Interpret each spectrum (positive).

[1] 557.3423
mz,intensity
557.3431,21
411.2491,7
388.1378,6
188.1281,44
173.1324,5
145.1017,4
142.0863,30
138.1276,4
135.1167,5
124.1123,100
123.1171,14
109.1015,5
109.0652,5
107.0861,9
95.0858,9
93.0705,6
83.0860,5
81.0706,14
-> Small ions: 173.1324 C13H17+, 142.0863 C7H12NO2+, 135.1167 C10H15+, 124.1123 C8H14N+, 123.1171 C9H15+, 107.0861 C8H11+, 95.0858 C7H11+, 93.0705 C7H9+, 81.0706 C6H9+. Formula candidates: C28H49N2O9+, score 0.23. Retention 806 s.

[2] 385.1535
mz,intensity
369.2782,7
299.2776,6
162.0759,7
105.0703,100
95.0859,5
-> Small ions: 105.0703 C8H9+, 95.0859 C7H11+. Retention 803 s.

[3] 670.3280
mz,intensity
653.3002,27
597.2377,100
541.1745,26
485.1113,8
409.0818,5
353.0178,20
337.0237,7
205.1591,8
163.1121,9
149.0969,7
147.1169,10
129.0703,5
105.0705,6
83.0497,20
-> Small ions: 163.1121 C11H15O+, 149.0969 C10H13O+, 147.1169 C11H15+, 105.0705 C8H9+, 83.0497 C5H7O+. Retention 804 s.

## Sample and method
Organism listed for the study: Streptomyces
Mass spectrometer: Q Exactive
Study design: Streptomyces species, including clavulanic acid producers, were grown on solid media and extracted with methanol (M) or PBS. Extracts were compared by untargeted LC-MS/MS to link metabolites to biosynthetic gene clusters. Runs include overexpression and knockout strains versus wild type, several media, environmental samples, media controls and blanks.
Run details: extract: methanol
Study: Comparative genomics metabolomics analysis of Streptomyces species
